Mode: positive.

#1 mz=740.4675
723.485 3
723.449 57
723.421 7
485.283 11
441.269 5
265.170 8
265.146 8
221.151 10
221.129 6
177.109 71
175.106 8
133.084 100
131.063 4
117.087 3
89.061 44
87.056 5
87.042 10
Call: Composition C32H70NO17+; not identified further. Retention 811 s.

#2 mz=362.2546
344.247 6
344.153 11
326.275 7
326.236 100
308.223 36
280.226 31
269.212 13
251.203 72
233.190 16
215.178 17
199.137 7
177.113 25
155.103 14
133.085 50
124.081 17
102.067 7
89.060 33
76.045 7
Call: Ion formula probably C18H36NO6+. Retention 812 s.
Chance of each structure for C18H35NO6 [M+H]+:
  Broussonetine F, O=C(CCCCO)CCCCCCCC(O)C1NC(CO)C(O)C1O 0.10
  Broussonetine E, O=C(CCCO)CCCCCCCCC(O)C1NC(CO)C(O)C1O 0.08
  other 0.82
Fragment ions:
  m/z 344.247 C18H34NO5+ loss of H2O
  m/z 326.236 C18H32NO4+ loss of 2 H2O
  m/z 308.223 C18H30NO3+ loss of 3 H2O
  m/z 280.226 C17H30NO2+ loss of CH6O4
  m/z 269.212 C16H29O3+ loss of C2H7NO3
  m/z 251.203 C16H27O2+ loss of C2H9NO4
  m/z 233.190 C16H25O+ loss of C2H11NO5
  m/z 215.178 C16H23+ loss of C2H13NO6
  m/z 177.113 C8H17O4+ loss of C10H19NO2
  m/z 133.085 C6H13O3+
  m/z 89.060 C4H9O2+

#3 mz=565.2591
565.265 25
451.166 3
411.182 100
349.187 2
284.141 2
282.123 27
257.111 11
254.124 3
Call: Ion formula probably C32H33N6O4+. Retention 813 s.
Chance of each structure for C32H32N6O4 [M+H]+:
  O=C1NC(Cc2cn(C34CC5C(=O)N6CCCC6C(=O)N5C3Nc3ccccc34)c3ccccc23)C(=O)N2CCCC12 (in silico) 0.11
  Iso-naseseazine B, O=C1NC(Cc2c[nH]c3cc(C45CC6C(=O)N7CCCC7C(=O)N6C4Nc4ccccc45)ccc23)C(=O)N2CCCC12 0.08
  other 0.81

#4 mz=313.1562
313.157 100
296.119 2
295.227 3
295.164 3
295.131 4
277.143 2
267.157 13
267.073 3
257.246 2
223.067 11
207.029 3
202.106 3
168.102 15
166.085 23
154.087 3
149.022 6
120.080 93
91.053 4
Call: [M+H]+ of C18H20N2O3; a weak lead is Phe-Phe, NC(Cc1ccccc1)C(=O)NC(Cc1ccccc1)C(=O)O or something close to it. Class: Carboxylic acids and derivatives. Retention 814 s.
Chance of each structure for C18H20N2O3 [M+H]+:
  Phe-Phe, NC(Cc1ccccc1)C(=O)NC(Cc1ccccc1)C(=O)O 0.58
  Cc1ccc(NC(=O)NC(Cc2ccccc2)C(=O)O)cc1C 0.07
  other 0.35
Fragment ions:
  m/z 313.157 C18H21N2O3+ (precursor)
  m/z 168.102 C9H14NO2+ loss of C9H7NO
  m/z 166.085 C9H12NO2+ loss of C9H9NO
  m/z 149.022 C8H5O3+ loss of C10H16N2
  m/z 120.080 C8H10N+ loss of C10H11NO3
  m/z 91.053 C7H7+

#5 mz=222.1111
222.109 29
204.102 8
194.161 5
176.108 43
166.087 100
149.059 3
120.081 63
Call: Likely 3-phenyl-2-(propanoylamino)propanoic acid, CCC(=O)NC(Cc1ccccc1)C(=O)O (C12H15NO3, [M+H]+). Class: Carboxylic acids and derivatives. Retention 815 s.
Chance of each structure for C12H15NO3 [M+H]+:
  3-phenyl-2-(propanoylamino)propanoic acid, CCC(=O)NC(Cc1ccccc1)C(=O)O 0.74
  other 0.26
Fragment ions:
  m/z 204.102 C12H14NO2+ loss of H2O
  m/z 176.108 C11H14NO+ loss of CH2O2
  m/z 166.087 C9H12NO2+ (*NC(Cc1ccccc1)C(=O)O)
  m/z 120.081 C8H10N+ phenylalanine immonium

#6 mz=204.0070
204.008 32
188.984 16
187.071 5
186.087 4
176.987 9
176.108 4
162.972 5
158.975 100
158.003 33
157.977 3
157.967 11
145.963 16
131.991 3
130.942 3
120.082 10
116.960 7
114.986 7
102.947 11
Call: Likely inorganic or metal-containing ion. Retention 817 s.

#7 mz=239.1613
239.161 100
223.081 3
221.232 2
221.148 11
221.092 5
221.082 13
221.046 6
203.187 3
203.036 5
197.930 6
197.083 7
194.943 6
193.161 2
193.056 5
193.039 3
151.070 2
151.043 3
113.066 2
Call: Composition C12H24NaO3+; not identified further. This ion alone may not settle the call. Retention 821 s.

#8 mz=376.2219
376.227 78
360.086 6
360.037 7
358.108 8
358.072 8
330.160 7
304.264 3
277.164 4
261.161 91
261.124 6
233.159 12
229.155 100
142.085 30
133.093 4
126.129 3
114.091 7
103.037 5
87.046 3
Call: Likely formula C20H29N3O4 ([M+H]+, ion C20H30N3O4+). Retention 823 s.
Chance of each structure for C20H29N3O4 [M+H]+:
  CC(C)C(C(=O)N1CCCC1C(=O)O)N(C)C(=O)C(N)Cc1ccccc1 (in silico) 0.20
  other 0.80
Fragment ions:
  m/z 376.227 C20H30N3O4+ (precursor)
  m/z 261.161 C15H21N2O2+ loss of C5H9NO2
  m/z 261.124 C14H17N2O3+ loss of C6H13NO
  m/z 229.155 C11H21N2O3+ loss of C9H9NO
  m/z 142.085 C7H12NO2+
  m/z 114.091 C6H12NO+

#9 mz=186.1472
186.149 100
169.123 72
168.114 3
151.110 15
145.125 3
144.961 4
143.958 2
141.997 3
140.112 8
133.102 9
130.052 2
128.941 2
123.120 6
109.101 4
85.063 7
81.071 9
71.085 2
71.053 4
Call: Ion formula probably C10H20NO2+. Retention 824 s.
Fragment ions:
  m/z 186.149 C10H20NO2+ (precursor)
  m/z 169.123 C10H17O2+ loss of NH3
  m/z 133.102 C10H13+ loss of 2 H2O + NH3
  m/z 109.101 C8H13+ loss of C2H7NO2
  m/z 81.071 C6H9+ loss of C4H11NO2

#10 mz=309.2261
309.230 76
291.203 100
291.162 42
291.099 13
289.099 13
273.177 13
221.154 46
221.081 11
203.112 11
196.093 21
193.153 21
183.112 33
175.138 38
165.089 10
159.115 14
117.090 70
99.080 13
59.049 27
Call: Composition C15H33O6+; not identified further. A better scan would help confirm this. Retention 824 s.

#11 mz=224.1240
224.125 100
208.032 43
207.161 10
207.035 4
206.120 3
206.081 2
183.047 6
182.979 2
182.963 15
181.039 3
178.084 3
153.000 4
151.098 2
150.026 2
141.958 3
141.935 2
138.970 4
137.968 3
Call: Ion formula probably C10H19NNaO3+. This ion alone may not settle the call. Retention 826 s.

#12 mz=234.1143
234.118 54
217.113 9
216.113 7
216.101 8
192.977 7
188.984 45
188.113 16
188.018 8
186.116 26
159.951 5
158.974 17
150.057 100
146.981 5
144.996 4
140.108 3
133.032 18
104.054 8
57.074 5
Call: Reads as calcium adduct ion (CaC10H21NONa+). Retention 826 s.

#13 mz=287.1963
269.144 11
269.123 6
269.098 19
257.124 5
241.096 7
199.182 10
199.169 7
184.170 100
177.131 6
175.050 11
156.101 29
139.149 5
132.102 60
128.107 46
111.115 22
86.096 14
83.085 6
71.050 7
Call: Likely formula C14H26N2O4 ([M+H]+, ion C14H27N2O4+). Class: Carboxylic acids and derivatives. Retention 826 s.
Chance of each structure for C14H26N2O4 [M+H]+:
  2-(6-acetamidohexanoylamino)-3-methylpentanoic acid, CCC(C)C(NC(=O)CCCCCNC(C)=O)C(=O)O 0.12
  other 0.88
Fragment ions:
  m/z 199.182 C11H23N2O+ loss of C3H4O3
  m/z 199.169 C12H23O2+ loss of C2H4N2O2
  m/z 184.170 C11H22NO+ loss of C3H5NO3
  m/z 156.101 C8H14NO2+ loss of C6H13NO2
  m/z 139.149 C10H19+ loss of C4H8N2O4
  m/z 132.102 C6H14NO2+ loss of C8H13NO2
  m/z 128.107 C7H14NO+ loss of C7H13NO3
  m/z 86.096 C5H12N+
  m/z 83.085 C6H11+
  m/z 71.050 C4H7O+

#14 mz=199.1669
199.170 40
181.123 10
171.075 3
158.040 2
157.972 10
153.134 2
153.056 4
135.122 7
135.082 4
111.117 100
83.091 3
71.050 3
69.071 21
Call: Ion formula probably C12H23O2+. A better scan would help confirm this. Retention 827 s.
Chance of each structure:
  1-Octen-3-yl butyrate, C=CC(CCCCC)OC(=O)CCC as [M+H]+ 0.09
  CC(C)C(=O)OCC(C)(C)C(O)C(C)C as [M+H-H2O]+ 0.03
  other 0.88
Fragment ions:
  m/z 199.170 C12H23O2+ (precursor)
  m/z 111.117 C8H15+ loss of C4H8O2
  m/z 69.071 C5H9+ loss of C7H14O2

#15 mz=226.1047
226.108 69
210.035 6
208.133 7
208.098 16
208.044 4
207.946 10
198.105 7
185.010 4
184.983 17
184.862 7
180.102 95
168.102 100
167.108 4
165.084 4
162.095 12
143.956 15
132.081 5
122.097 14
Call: Ion formula probably C11H16NO4+. Retention 827 s.
Fragment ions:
  m/z 226.108 C11H16NO4+ (precursor)
  m/z 208.098 C11H14NO3+ loss of H2O
  m/z 180.102 C10H14NO2+ loss of CH2O2
  m/z 168.102 C9H14NO2+ loss of C2H2O2
  m/z 167.108 C10H15O2+ loss of CHNO2
  m/z 132.081 C9H10N+ loss of C2H6O4
  m/z 122.097 C8H12N+ loss of C3H4O4

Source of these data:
Organism: Aspergillus sydowii
MS platform: TripleTOF 5600
Preparation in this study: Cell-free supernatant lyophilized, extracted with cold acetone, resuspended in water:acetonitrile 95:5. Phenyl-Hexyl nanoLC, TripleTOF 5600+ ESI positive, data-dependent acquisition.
Treatment: 5.13 M NaCl
Material: culture supernatant
Strain: EXF-12860
Method: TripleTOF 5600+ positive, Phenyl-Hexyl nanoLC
Time: 4 days
Study: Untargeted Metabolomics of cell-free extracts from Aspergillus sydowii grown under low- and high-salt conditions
Keywords: untargeted metabolomics, exometabolome, aspergillus
